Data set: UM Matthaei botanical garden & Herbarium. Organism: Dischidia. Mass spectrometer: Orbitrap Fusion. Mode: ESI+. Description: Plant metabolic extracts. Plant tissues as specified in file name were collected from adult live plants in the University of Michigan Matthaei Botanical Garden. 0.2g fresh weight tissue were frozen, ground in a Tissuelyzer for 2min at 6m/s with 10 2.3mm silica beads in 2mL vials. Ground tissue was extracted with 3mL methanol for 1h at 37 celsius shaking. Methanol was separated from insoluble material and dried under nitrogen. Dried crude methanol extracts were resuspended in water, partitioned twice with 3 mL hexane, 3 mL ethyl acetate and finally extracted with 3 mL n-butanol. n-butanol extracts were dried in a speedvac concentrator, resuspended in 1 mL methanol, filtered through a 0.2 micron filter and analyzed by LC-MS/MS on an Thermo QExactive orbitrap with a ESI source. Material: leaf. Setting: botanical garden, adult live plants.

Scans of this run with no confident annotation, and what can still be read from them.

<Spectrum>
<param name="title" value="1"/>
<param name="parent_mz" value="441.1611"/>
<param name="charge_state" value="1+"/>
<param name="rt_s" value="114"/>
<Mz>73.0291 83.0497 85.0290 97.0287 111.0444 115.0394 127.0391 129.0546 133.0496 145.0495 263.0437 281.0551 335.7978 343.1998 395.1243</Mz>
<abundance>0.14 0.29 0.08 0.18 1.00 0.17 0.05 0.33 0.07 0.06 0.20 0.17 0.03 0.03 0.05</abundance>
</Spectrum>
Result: Ion formula probably C17H29O13+.
Peaks: 145.0495 = C6H9O4+ | 133.0496 = C5H9O4+ | 129.0546 = C6H9O3+ | 127.0391 = C6H7O3+ | 115.0394 = C5H7O3+ | 111.0444 = C6H7O2+ | 97.0287 = C5H5O2+ | 85.0290 = C4H5O2+ | 83.0497 = C5H7O+ | 73.0291 = C3H5O2+

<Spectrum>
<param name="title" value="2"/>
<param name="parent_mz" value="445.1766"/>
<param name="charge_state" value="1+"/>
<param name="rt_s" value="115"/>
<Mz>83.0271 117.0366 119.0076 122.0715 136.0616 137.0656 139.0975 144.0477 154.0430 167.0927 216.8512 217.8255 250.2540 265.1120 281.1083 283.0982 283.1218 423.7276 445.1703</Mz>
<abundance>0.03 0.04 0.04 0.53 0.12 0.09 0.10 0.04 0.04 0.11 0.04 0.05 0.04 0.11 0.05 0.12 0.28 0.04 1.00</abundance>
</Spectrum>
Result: Precursor loses C6H12O6 to 265.1120. Fragments with one fitting formula: 139.0975 C6H11N4+.

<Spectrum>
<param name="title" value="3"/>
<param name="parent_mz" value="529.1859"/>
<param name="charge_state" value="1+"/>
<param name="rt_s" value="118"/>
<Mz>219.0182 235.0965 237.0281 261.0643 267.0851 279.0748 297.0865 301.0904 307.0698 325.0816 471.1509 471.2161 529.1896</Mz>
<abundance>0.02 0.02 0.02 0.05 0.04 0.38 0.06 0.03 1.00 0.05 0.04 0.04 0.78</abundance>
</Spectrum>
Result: Tentative formulas, best first: C23H33N2O10S+ 0.13.

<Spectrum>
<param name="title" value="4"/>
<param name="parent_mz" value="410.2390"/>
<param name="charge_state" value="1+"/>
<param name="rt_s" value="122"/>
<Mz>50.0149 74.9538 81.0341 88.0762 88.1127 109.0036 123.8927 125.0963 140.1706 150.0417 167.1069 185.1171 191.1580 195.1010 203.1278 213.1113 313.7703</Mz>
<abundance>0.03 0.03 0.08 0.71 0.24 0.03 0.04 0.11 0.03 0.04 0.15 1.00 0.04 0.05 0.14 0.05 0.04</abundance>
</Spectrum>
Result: Tentative formulas, best first: C18H36NO9+ 0.71. Under C18H36NO9+: fragments: 213.1113 C11H17O4+, 203.1278 C10H19O4+, 195.1010 C11H15O3+, 185.1171 C10H17O3+, 167.1069 C10H15O2+, 125.0963 C8H13O+, 81.0341 C5H5O+.

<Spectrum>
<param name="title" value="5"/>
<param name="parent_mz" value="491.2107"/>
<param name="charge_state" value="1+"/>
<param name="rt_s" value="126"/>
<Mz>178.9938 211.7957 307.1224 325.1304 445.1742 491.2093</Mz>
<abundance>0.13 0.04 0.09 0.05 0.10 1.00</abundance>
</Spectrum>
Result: The ion is C20H36NaO12+. Another ion of the same compound would help confirm this.

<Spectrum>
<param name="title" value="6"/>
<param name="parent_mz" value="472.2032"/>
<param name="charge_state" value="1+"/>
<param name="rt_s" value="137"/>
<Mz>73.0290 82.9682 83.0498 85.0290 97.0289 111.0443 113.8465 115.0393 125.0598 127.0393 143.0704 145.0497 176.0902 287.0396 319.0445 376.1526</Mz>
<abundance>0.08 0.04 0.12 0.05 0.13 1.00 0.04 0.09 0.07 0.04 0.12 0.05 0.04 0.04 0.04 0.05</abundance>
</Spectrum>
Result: Ion formula probably C18H34NO13+.
Peaks: 145.0497 = C6H9O4+ | 143.0704 = C7H11O3+ | 127.0393 = C6H7O3+ | 125.0598 = C7H9O2+ | 115.0393 = C5H7O3+ | 111.0443 = C6H7O2+ | 97.0289 = C5H5O2+ | 85.0290 = C4H5O2+ | 83.0498 = C5H7O+ | 73.0290 = C3H5O2+

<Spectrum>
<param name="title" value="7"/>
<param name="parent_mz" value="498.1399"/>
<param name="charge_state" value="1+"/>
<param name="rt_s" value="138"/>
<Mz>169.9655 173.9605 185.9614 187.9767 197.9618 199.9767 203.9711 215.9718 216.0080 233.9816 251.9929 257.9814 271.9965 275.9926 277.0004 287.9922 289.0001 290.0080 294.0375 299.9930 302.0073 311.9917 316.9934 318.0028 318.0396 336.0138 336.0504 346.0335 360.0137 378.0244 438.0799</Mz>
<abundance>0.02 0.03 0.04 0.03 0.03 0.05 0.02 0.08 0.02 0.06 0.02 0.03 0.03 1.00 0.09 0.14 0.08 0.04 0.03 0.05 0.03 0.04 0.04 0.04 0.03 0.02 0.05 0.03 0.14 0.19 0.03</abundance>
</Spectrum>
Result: Reads as iron adduct ion (FeC18H34O12+).

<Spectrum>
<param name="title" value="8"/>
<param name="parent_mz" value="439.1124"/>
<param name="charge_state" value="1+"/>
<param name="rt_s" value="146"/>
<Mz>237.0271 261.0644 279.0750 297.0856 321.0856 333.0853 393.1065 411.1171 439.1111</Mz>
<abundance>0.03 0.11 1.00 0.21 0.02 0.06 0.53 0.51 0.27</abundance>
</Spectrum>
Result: Likely metal adduct ion.

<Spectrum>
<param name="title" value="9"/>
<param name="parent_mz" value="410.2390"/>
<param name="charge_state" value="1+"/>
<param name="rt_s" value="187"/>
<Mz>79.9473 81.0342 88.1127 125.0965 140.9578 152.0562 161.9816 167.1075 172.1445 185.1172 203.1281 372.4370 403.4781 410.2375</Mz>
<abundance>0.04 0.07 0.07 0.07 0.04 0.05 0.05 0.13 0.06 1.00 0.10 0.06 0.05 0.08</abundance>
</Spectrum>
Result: Tentative formulas, best first: C18H36NO9+ 0.70. Under C18H36NO9+: fragments: 203.1281 C10H19O4+, 185.1172 C10H17O3+, 167.1075 C10H15O2+, 152.0562 C4H10NO5+, 125.0965 C8H13O+, 81.0342 C5H5O+.

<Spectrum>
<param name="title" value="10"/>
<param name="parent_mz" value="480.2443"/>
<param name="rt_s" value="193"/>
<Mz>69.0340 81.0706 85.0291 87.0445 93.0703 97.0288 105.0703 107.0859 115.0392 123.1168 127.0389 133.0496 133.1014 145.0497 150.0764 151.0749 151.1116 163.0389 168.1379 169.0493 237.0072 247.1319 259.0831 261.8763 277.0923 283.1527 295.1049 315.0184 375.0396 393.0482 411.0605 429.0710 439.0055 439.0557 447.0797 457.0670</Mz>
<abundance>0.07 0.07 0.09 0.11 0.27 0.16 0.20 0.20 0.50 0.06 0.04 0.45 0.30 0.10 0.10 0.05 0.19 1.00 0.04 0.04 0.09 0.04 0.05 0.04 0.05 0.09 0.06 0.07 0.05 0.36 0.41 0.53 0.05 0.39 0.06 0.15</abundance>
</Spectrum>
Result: Ion formula probably C21H38NO11+.
Peaks: 277.0923 = C11H17O8+ | 169.0493 = C8H9O4+ | 163.0389 = C9H7O3+ | 151.1116 = C10H15O+ | 151.0749 = C9H11O2+ | 150.0764 = C5H12NO4+ | 145.0497 = C6H9O4+ | 133.1014 = C10H13+ | 133.0496 = C5H9O4+ | 127.0389 = C6H7O3+ | 123.1168 = C9H15+ | 115.0392 = C5H7O3+ | 107.0859 = C8H11+ | 105.0703 = C8H9+ | 97.0288 = C5H5O2+ | 93.0703 = C7H9+ | 87.0445 = C4H7O2+ | 85.0291 = C4H5O2+ | 81.0706 = C6H9+ | 69.0340 = C4H5O+

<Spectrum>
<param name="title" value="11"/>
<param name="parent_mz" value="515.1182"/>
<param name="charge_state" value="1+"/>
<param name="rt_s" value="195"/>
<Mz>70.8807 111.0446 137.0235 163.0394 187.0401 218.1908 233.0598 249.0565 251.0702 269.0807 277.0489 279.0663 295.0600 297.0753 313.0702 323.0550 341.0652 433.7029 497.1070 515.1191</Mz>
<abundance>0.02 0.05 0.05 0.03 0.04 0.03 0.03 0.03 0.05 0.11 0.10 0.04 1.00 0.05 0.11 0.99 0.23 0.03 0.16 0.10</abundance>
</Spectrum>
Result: Likely formula C25H22O12 ([M+H]+, ion C25H23O12+).
Peaks: 515.1191 = C25H23O12+ precursor | 497.1070 = C25H21O11+ | 341.0652 = C18H13O7+ | 323.0550 = C18H11O6+ | 313.0702 = C17H13O6+ | 297.0753 = C17H13O5+ | 295.0600 = C17H11O5+ | 279.0663 = C17H11O4+ | 277.0489 = C17H9O4+ | 269.0807 = C16H13O4+ | 251.0702 = C16H11O3+ | 187.0401 = C11H7O3+ | 137.0235 = C7H5O3+ | 111.0446 = C6H7O2+

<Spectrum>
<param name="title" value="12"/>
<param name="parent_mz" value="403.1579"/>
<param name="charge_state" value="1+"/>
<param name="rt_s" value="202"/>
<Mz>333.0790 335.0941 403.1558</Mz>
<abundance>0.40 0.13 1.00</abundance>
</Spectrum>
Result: Tentatively C=CC(C)(C)OC1OC(COC2OCC(O)(CO)C2O)C(O)C(O)C1O or a related isomer (C16H28O10, [M+Na]+).
Ranked candidates for C16H28O10 [M+Na]+: C=CC(C)(C)OC1OC(COC2OCC(O)(CO)C2O)C(O)C(O)C1O: 28% | other: 72%
Peaks: 403.1558 = C16H28NaO10+ precursor | 335.0941 = C11H20NaO10+ | 333.0790 = C11H18NaO10+

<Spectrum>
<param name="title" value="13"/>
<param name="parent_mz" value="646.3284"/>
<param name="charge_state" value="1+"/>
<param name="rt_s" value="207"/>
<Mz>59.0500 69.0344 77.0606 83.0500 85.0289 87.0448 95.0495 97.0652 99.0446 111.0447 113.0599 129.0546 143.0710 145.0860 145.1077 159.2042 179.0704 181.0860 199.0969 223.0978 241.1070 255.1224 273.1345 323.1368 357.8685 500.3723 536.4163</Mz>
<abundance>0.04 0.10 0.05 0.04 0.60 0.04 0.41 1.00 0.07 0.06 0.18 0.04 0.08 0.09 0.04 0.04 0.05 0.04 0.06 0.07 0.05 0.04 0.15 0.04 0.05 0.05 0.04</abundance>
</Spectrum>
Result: Tentatively COC1CC(O)OC(C)C1OC1CC(OC)C(OC2OC(C)C(OC3OC(CO)C(O)C(O)C3O)C(OC)C2O)C(C)O1 or a related isomer (C27H48O16, [M+NH4]+). Class: Organooxygen compounds.
Ranked candidates for C27H48O16 [M+NH4]+: COC1CC(O)OC(C)C1OC1CC(OC)C(OC2OC(C)C(OC3OC(CO)C(O)C(O)C3O)C(OC)C2O)C(C)O1: 38% | other: 62%
Peaks: 273.1345 = C13H21O6+ | 255.1224 = C13H19O5+ | 241.1070 = C12H17O5+ | 223.0978 = C12H15O4+ | 199.0969 = C10H15O4+ | 179.0704 = C10H11O3+ | 145.0860 = C7H13O3+ | 143.0710 = C7H11O3+ | 129.0546 = C6H9O3+ | 113.0599 = C6H9O2+ | 111.0447 = C6H7O2+ | 99.0446 = C5H7O2+ | 97.0652 = C6H9O+ | 95.0495 = C6H7O+ | 85.0289 = C4H5O2+ | 83.0500 = C5H7O+ | 77.0606 = C3H9O2+ | 69.0344 = C4H5O+ | 59.0500 = C3H7O+

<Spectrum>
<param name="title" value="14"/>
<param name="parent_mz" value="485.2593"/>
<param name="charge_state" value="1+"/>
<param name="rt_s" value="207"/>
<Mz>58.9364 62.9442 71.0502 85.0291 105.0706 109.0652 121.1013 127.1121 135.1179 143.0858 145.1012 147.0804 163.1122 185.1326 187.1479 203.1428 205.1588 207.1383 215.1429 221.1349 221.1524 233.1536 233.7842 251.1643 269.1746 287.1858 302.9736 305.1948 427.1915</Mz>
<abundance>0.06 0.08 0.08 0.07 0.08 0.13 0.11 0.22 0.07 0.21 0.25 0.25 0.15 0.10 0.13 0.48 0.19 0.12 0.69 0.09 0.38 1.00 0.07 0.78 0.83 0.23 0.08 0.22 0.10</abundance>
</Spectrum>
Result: Precursor loses C6H12O6 to 305.1948. Fragments with one fitting formula: 163.1122 C11H15O+, 145.1012 C11H13+, 143.0858 C11H11+, 127.1121 C8H15O+, 121.1013 C9H13+, 109.0652 C7H9O+, 105.0706 C8H9+, 85.0291 C4H5O2+.

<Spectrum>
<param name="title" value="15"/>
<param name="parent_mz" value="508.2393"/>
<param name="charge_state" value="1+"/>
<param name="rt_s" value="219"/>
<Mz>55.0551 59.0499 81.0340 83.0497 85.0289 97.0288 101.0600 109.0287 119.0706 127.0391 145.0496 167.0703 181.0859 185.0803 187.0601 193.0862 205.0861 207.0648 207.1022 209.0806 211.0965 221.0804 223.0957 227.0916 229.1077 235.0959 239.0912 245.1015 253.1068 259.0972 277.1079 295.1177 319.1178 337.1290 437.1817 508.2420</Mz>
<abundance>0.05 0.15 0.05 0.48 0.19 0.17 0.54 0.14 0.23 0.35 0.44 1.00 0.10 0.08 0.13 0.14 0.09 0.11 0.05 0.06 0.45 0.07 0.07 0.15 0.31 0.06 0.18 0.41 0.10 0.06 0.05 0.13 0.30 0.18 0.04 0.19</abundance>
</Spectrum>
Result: Ion formula probably C22H38NO12+.
Peaks: 508.2420 = C22H38NO12+ precursor | 437.1817 = C22H29O9+ | 277.1079 = C15H17O5+ | 259.0972 = C15H15O4+ | 253.1068 = C13H17O5+ | 245.1015 = C11H17O6+ | 239.0912 = C12H15O5+ | 235.0959 = C13H15O4+ | 229.1077 = C11H17O5+ | 227.0916 = C11H15O5+ | 223.0957 = C12H15O4+ | 221.0804 = C12H13O4+ | 211.0965 = C11H15O4+ | 209.0806 = C11H13O4+ | 207.1022 = C12H15O3+ | 207.0648 = C11H11O4+ | 205.0861 = C12H13O3+ | 193.0862 = C11H13O3+ | 187.0601 = C8H11O5+ | 185.0803 = C9H13O4+ | 181.0859 = C10H13O3+ | 167.0703 = C9H11O3+ | 145.0496 = C6H9O4+ | 127.0391 = C6H7O3+ | 119.0706 = C5H11O3+ | 109.0287 = C6H5O2+ | 101.0600 = C5H9O2+ | 97.0288 = C5H5O2+ | 85.0289 = C4H5O2+ | 83.0497 = C5H7O+ | 81.0340 = C5H5O+ | 59.0499 = C3H7O+ | 55.0551 = C4H7+

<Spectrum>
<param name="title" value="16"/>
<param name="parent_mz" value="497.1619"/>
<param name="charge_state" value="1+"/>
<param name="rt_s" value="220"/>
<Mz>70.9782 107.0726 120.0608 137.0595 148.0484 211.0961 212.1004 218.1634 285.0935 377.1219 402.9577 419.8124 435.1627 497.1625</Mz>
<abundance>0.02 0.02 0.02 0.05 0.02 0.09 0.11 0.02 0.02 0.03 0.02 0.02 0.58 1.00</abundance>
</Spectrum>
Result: Likely formula C21H30O12 ([M+Na]+, ion C21H30NaO12+). Class: Fatty Acyls. This scan alone may not settle the call.
Ranked candidates for C21H30O12 [M+Na]+: COc1cc(C=CCOC2OC(COC3OCC(O)(CO)C3O)C(O)C(O)C2O)ccc1O: 11% | other: 89%
Peaks: 497.1625 = C21H30NaO12+ precursor | 435.1627 = C20H28NaO9+ | 211.0961 = C11H15O4+ | 137.0595 = C8H9O2+
